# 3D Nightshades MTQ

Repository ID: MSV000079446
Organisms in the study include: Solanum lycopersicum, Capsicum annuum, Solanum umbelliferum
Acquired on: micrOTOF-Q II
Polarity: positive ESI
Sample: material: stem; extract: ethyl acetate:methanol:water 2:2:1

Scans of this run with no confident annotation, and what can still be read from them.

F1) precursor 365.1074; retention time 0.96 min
{"peakList": [[98.0202,39],[110.0145,41],[124.9891,39],[146.0582,50],[158.9792,43],[170.0565,82],[176.0521,41],[185.0430,87],[195.0625,39],[203.0516,641,"C6H12NaO6+"],[204.0535,54],[261.0244,57],[291.0356,53],[365.1022,999,"C12H22NaO11+ precursor"]]}
Result: C12H22NaO11+; most likely C12H22O11 as [M+Na]+. No structure assigned. Class: Organooxygen compounds.

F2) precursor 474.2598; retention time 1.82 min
{"peakList": [[123.0467,175],[145.0266,139,"C9H5O2+"],[165.0524,253],[222.1129,741,"C12H16NO3+"],[223.1143,248],[236.1241,122],[270.1307,145,"C13H20NO5+"],[288.1445,460,"C13H22NO6+"],[306.1563,126],[314.1404,329,"C18H20NO4+"],[457.2492,119],[458.2708,202],[472.2533,202],[474.2531,999,"C25H36N3O6+ precursor"]]}
Result: Best ion formula, uncertain: C25H36N3O6+.

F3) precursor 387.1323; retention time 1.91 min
{"peakList": [[91.0535,83,"C7H7+"],[119.0484,618,"C8H7O+"],[120.0538,46],[137.0905,59],[147.0427,592,"C9H7O2+"],[148.0451,52],[157.0390,43],[175.0365,856,"C10H7O3+"],[176.0412,101],[179.0700,60,"C10H11O3+"],[207.0642,999,"C11H11O4+"],[208.0666,204],[351.1072,60,"C17H19O8+ loss of 2 H2O"]]}
Result: Likely Sinapoylhexoside, COc1cc(C=CC(=O)OC2OC(CO)C(O)C(O)C2O)cc(OC)c1O or a close isomer (C17H22O10, [M+H]+). Class: Cinnamic acids and derivatives.
Candidates for C17H22O10 [M+H]+, with the chance of each: COc1cc(C=CC(=O)OCC2OC(O)C(O)C(O)C2O)cc(OC)c1O, p=0.11; Sinapoylhexoside, COc1cc(C=CC(=O)OC2OC(CO)C(O)C(O)C2O)cc(OC)c1O, p=0.10; other, p=0.79

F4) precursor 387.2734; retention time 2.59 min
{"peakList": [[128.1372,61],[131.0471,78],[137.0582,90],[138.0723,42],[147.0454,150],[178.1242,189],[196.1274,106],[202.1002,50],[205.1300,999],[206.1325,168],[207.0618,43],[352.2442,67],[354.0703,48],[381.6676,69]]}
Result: Best ion formula, uncertain: C20H36N4NaO2+.

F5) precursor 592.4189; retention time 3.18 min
{"peakList": [[107.0775,25],[131.0868,25],[161.1308,97,"C12H17+"],[255.2108,213,"C19H27+"],[256.2097,45],[339.1249,27],[416.3515,26,"C27H46NO2+"],[435.2663,57],[574.4053,126,"C34H56NO6+ loss of H2O"],[575.4003,46],[576.3875,218,"C33H54NO7+ loss of CH4"],[577.3909,50],[590.3997,73],[592.4202,999,"C34H58NO7+ precursor"]]}
Result: Best ion formula, uncertain: C34H58NO7+. This spectrum alone may not be enough to confirm it.
Candidates for C34H57NO7 [M+H]+, with the chance of each: CC1CCC2(OC3CC4C5CCC6CC(OC7OC(CO)C(O)C(O)C7O)CCC6(C)C5CCC4(C)C3C2C)N(C)C1 (in silico), p=0.10; other, p=0.90

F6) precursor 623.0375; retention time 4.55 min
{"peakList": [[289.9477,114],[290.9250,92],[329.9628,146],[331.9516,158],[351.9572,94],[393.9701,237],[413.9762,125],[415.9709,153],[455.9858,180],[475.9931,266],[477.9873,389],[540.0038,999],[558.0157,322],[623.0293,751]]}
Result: Reads as inorganic or metal-containing ion. This scan alone may not settle the call.

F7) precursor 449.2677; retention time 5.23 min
{"peakList": [[95.0847,58,"C7H11+"],[112.9997,199,"CH6O4P+"],[263.2361,40,"C18H31O+"],[337.2732,999,"C21H37O3+"],[338.2750,218]]}
Result: Tentatively CCCCCC=CCC=CCCCCCCCC(=O)OCC(O)COP(=O)(O)OC or a related isomer (C22H41O7P, [M+H]+). Class: Glycerophospholipids.
Candidates for C22H41O7P [M+H]+, with the chance of each: CCCCCC=CCC=CCCCCCCCC(=O)OCC(O)COP(=O)(O)OC, p=0.60; CCCCCC=CCC=CCCCCCCCC(=O)OC(CO)COP(=O)(O)OC (in silico), p=0.04; other, p=0.36

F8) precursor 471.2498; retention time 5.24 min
{"peakList": [[95.0853,46,"C7H11+"],[123.1164,46,"C9H15+"],[134.9791,155],[263.2346,40],[337.2718,999],[338.2746,308],[339.2756,43],[359.2503,57,"C21H36NaO3+"]]}
Result: Tentatively CCCCCC=CCC=CCCCCCCCC(=O)OCC(O)COP(=O)(O)OC or a related isomer (C22H41O7P, [M+Na]+). Class: Glycerophospholipids.
Candidates for C22H41O7P [M+Na]+, with the chance of each: CCCCCC=CCC=CCCCCCCCC(=O)OCC(O)COP(=O)(O)OC, p=0.53; CCCCCC=CCC=CCCCCCCCC(=O)OC(CO)COP(=O)(O)OC (in silico), p=0.06; other, p=0.41

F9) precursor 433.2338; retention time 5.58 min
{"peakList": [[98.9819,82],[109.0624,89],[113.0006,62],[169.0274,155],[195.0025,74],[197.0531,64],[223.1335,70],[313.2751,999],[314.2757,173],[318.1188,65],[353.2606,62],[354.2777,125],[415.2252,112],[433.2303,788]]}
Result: Ion formula C19H39NaO7P+; adduct and structure open. Much of the strong signal is not assigned to this ion.

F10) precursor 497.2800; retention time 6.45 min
{"peakList": [[325.2062,41],[326.1841,42],[351.1366,28],[364.1754,35],[365.1817,27],[369.1875,41],[395.2181,63],[411.1709,35,"C22H29NaO4P+ loss of C6H14"],[441.2139,167,"C24H35NaO4P+ loss of C4H8"],[442.2220,62],[443.2140,23],[497.2785,999,"C28H43NaO4P+ precursor"]]}
Result: C28H43NaO4P+; most likely C28H43O4P as [M+Na]+. No structure assigned. Class: Organic phosphoric acids and derivatives. This ion alone may not settle the call.

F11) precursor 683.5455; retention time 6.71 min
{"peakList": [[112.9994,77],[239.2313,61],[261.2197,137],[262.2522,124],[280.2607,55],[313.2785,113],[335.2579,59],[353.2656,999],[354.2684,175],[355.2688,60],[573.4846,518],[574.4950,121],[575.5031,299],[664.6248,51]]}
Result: Best ion formula, uncertain: C38H76NaO8+. This scan alone may not settle the call.

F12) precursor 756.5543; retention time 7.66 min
{"peakList": [[124.9987,190,"C2H6O4P+"],[137.0577,51,"C8H9O2+"],[184.0734,999],[185.0753,75],[277.1799,161,"C17H25O3+"]]}
Result: C42H79NO8P+; most likely C42H78NO8P as [M+H]+. No structure assigned. Class: Glycerophospholipids.

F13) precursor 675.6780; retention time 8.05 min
{"peakList": [[111.0875,104],[121.1001,101,"C9H13+"],[123.1147,111,"C9H15+"],[135.1107,116,"C5H15N2O2+"],[142.1205,75,"C8H16NO+"],[213.1165,81],[239.0954,126],[282.2790,113,"C18H36NO+"],[303.3033,291,"C22H39+"],[304.2964,85,"C21H38N+"],[321.3093,265],[322.3141,173],[338.3418,999,"C22H44NO+"],[339.3396,218]]}
Result: Ion formula C44H87N2O2+; adduct and structure open. This scan alone may not settle the call.

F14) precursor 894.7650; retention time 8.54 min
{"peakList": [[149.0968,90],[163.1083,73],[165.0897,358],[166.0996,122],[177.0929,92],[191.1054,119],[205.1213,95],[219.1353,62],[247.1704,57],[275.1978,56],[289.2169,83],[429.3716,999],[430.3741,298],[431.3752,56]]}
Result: Best ion formula, uncertain: C58H101O6+. What was isolated is the M+1 isotope of that ion.

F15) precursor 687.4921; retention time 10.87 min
{"peakList": [[109.1013,105,"C8H13+"],[113.0021,90],[119.0862,87,"C9H11+"],[123.1169,79,"C9H15+"],[263.2318,299],[264.2404,92],[313.2734,206,"C19H37O3+"],[337.2723,117,"C21H37O3+"],[551.5032,84,"C35H67O4+"],[573.4839,288,"C37H65O4+"],[574.4865,125],[575.5034,999,"C37H67O4+"],[576.5037,331],[577.5037,84]]}
Result: Tentatively CCCCCC=CCC=CCCCCCCCC(=O)OC(COC(=O)CCCCCCCCCCCCCCC)COP(=O)(O)OC or a related isomer (C38H71O8P, [M+H]+). Class: Glycerophospholipids.
Candidates for C38H71O8P [M+H]+, with the chance of each: CCCCCC=CCC=CCCCCCCCC(=O)OC(COC(=O)CCCCCCCCCCCCCCC)COP(=O)(O)OC, p=0.60; CCCCCC=CCC=CCCCCCCCC(=O)OCC(COP(=O)(O)OC)OC(=O)CCCCCCCCCCCCCCC (in silico), p=0.04; other, p=0.36
